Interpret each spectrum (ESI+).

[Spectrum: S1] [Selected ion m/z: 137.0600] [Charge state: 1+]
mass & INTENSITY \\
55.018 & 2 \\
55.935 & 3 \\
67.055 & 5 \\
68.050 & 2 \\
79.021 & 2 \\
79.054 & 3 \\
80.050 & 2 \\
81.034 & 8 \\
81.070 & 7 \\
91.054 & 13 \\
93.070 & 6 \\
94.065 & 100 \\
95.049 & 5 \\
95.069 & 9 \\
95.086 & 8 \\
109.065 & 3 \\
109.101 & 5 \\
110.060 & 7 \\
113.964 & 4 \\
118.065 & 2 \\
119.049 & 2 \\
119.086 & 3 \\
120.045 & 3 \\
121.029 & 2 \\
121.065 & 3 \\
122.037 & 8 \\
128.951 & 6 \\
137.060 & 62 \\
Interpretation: Best ion formula, uncertain: C8H9O2+. RT = 143 s

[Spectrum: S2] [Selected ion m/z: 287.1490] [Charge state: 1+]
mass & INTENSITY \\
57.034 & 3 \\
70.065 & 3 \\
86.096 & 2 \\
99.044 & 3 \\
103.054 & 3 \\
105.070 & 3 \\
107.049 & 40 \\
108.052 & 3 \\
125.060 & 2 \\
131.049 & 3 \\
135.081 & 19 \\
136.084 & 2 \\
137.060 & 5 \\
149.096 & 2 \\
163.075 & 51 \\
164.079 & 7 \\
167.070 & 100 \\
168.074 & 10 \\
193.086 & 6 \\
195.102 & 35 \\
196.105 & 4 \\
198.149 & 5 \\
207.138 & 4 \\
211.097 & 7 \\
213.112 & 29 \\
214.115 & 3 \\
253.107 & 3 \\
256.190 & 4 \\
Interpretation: Likely formula C14H22O6 ([M+H]+, ion C14H23O6+). Confidence 0.86. RT = 145 s.
Fragment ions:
m/z 107.049 C7H7O+
m/z 135.081 C9H11O+
m/z 137.060 C8H9O2+
m/z 167.070 C9H11O3+
m/z 193.086 C11H13O3+
m/z 195.102 C11H15O3+
m/z 207.138 C13H19O2+
m/z 211.097 C11H15O4+
m/z 213.112 C11H17O4+
Possible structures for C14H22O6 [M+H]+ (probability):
COc1cc(CCCO)cc(OC)c1OC(CO)CO (0.14)
something else (0.86)

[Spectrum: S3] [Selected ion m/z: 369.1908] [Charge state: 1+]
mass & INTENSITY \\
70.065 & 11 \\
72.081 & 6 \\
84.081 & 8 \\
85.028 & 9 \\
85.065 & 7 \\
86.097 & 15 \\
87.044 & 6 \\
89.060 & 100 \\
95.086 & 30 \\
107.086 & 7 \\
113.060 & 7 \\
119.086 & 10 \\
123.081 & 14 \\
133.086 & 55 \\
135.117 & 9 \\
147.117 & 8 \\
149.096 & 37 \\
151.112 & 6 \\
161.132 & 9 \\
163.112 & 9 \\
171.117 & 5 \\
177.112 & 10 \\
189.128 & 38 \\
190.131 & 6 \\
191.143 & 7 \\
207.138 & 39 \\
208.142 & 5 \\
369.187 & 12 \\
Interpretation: Mass differences fit C6H10O5 to 207.138, C6H12O6 to 189.128. Fragments with one fitting formula: 171.117 C13H15+, 163.112 C11H15O+, 161.132 C12H17+, 151.112 C10H15O+, 149.096 C10H13O+, 147.117 C11H15+, 135.117 C10H15+, 133.086 C6H13O3+, 123.081 C8H11O+, 119.086 C9H11+, 113.060 C6H9O2+, 107.086 C8H11+, 95.086 C7H11+, 89.060 C4H9O2+, 87.044 C4H7O2+, 86.097 C5H12N+, 85.065 C5H9O+, 85.028 C4H5O2+, 84.081 C5H10N+, 72.081 C4H10N+, 70.065 C4H8N+. Often a marker: 133.086 (polyethylene glycol unit), 89.060 (polyethylene glycol unit); isomers are possible. RT = 143 s

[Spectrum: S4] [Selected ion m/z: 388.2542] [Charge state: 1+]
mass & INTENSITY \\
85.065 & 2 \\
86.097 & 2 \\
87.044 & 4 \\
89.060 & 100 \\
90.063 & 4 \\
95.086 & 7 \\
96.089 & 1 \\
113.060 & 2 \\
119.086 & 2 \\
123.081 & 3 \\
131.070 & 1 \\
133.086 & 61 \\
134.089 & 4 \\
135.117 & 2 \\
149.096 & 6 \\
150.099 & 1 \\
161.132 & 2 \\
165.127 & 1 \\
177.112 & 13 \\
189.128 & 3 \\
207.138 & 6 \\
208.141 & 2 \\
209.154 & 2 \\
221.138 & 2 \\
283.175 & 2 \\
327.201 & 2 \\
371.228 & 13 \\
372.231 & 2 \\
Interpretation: [M+NH4]+ of C16H34O9, probably Octaethylene glycol, OCCOCCOCCOCCOCCOCCOCCOCCO. Confidence 0.88. RT = 144 s.
Fragment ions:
m/z 89.060 C4H9O2+ (piece *CCOCCO)
m/z 95.086 C7H11+
m/z 133.086 C6H13O3+ (piece *CCOCCOCCO)
m/z 149.096 C10H13O+
m/z 177.112 C8H17O4+ (piece *CCOCCOCCOCCO)
m/z 207.138 C13H19O2+
m/z 371.228 C16H35O9+
Possible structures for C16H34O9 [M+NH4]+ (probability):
Octaethylene glycol, OCCOCCOCCOCCOCCOCCOCCOCCO (0.88)
something else (0.12)

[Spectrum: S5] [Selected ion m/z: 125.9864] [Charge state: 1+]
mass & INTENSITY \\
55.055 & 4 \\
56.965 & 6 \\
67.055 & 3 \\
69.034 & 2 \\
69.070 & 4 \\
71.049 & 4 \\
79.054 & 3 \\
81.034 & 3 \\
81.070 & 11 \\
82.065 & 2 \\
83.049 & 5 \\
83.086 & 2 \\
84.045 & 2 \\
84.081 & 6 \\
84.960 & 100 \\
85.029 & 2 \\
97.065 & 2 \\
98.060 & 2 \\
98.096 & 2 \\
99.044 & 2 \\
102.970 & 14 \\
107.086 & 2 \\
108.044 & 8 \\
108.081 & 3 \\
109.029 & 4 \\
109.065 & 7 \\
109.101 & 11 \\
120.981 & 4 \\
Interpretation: Reads as calcium adduct ion (CaC3H4NO2+). Confidence 0.65. RT = 142 s

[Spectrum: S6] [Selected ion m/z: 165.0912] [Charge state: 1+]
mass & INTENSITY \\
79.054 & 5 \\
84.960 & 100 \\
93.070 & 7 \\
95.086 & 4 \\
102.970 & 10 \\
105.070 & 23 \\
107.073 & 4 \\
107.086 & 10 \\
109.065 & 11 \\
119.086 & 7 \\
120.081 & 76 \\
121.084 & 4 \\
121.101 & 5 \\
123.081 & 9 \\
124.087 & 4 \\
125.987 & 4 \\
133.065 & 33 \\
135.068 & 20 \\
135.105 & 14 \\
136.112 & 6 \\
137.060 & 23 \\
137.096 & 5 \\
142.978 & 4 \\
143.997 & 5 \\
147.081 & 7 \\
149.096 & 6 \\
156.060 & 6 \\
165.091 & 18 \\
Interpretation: Mass differences fit C2H4 to 137.060, CH4O to 133.065, C2H4O2 to 105.070. Fragments with one fitting formula: 149.096 C10H13O+, 137.060 C8H9O2+, 123.081 C8H11O+, 120.081 C8H10N+, 119.086 C9H11+, 109.065 C7H9O+, 107.086 C8H11+, 105.070 C8H9+, 93.070 C7H9+. Often a marker: 120.081 (phenylalanine immonium); isomers are possible. RT = 143 s

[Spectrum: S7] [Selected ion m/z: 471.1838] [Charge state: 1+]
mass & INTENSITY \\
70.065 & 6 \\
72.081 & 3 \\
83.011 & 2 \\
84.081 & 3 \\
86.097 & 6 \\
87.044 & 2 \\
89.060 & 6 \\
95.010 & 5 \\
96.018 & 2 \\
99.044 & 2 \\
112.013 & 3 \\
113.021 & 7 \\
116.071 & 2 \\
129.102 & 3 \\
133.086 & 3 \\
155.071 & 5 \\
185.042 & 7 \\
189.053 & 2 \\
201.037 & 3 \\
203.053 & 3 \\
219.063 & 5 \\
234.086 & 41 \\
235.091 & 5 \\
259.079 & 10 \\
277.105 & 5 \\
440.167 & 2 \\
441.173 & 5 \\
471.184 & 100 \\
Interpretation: Mass differences fit CH2O to 441.173. Fragments with one fitting formula: 155.071 C8H11O3+, 133.086 C6H13O3+, 129.102 C6H13N2O+, 99.044 C5H7O2+, 89.060 C4H9O2+, 87.044 C4H7O2+, 86.097 C5H12N+, 84.081 C5H10N+, 72.081 C4H10N+, 70.065 C4H8N+. Often a marker: 89.060 (polyethylene glycol unit), 86.097 (leucine or isoleucine immonium); isomers are possible. Ranked ion formulas (unconfirmed): C18H27N6O9+, score 0.12. RT = 146 s

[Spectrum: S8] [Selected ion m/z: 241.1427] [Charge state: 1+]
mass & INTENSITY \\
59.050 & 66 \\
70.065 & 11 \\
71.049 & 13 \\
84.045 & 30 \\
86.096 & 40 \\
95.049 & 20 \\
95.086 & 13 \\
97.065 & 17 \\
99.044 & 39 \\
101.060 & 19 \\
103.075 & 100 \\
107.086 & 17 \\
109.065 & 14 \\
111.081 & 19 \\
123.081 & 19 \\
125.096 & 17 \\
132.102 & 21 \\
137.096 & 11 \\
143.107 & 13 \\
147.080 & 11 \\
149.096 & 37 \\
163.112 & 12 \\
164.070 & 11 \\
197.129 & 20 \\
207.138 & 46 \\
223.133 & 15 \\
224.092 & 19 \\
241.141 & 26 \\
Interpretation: Mass differences fit H2O to 223.133, C6H10O4 to 95.086. Fragments with one fitting formula: 163.112 C11H15O+, 149.096 C10H13O+, 143.107 C8H15O2+, 137.096 C9H13O+, 132.102 C6H14NO2+, 125.096 C8H13O+, 123.081 C8H11O+, 111.081 C7H11O+, 109.065 C7H9O+, 107.086 C8H11+, 103.075 C5H11O2+, 101.060 C5H9O2+, 99.044 C5H7O2+, 97.065 C6H9O+, 95.086 C7H11+, 95.049 C6H7O+, 86.096 C5H12N+, 71.049 C4H7O+, 70.065 C4H8N+, 59.050 C3H7O+. Often a marker: 86.096 (leucine or isoleucine immonium); isomers are possible. RT = 142 s
